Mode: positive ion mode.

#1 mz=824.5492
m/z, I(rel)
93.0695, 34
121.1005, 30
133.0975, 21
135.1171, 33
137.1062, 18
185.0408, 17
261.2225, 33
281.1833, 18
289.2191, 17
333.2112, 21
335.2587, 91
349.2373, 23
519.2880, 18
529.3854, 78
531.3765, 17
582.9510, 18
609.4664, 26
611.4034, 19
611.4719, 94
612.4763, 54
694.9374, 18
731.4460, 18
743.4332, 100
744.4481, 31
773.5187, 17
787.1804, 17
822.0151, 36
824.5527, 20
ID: Fragments with one fitting formula: 135.1171 C10H15+, 121.1005 C9H13+, 93.0695 C7H9+. Retention time: 631 s.

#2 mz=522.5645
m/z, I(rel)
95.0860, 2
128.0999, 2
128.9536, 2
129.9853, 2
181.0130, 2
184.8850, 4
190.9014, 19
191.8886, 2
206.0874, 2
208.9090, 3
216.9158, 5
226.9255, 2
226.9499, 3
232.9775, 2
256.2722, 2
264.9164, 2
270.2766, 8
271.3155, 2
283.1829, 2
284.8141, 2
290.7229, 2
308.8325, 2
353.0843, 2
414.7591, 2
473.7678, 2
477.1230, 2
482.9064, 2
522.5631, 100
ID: Likely inorganic or metal-containing ion. Retention time: 807 s.

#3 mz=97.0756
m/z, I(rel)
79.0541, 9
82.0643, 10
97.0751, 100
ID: Ion formula C5H9N2+; adduct and structure open. May be an in-source fragment. Retention time: 871 s.

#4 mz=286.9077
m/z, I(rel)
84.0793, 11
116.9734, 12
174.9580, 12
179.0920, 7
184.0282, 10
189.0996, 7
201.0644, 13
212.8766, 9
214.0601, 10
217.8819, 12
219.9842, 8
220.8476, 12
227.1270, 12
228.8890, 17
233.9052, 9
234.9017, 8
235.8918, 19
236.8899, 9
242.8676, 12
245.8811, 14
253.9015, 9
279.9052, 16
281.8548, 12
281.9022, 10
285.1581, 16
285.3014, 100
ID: Likely inorganic or metal-containing ion. Retention time: 692 s.

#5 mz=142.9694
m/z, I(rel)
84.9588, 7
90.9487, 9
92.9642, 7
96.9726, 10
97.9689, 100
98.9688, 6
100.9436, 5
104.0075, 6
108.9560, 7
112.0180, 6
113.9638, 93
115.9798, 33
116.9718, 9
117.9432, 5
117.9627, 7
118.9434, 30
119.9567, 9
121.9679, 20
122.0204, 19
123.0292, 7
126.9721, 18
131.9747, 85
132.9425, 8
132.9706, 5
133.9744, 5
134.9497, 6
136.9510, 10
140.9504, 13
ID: Likely inorganic or metal-containing ion. Retention time: 900 s.

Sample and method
Organism: Citrus sinensis
Acquired on: maXis 4G
Preparation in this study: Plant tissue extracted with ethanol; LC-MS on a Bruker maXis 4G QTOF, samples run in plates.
This injection: health: Non-Survivor; genotype: rootstock: 897 (Cleo x Flying Dragon Trifoliate); material: Leaf; hlb disease rating: 1; strain: Ruby Red
Dataset: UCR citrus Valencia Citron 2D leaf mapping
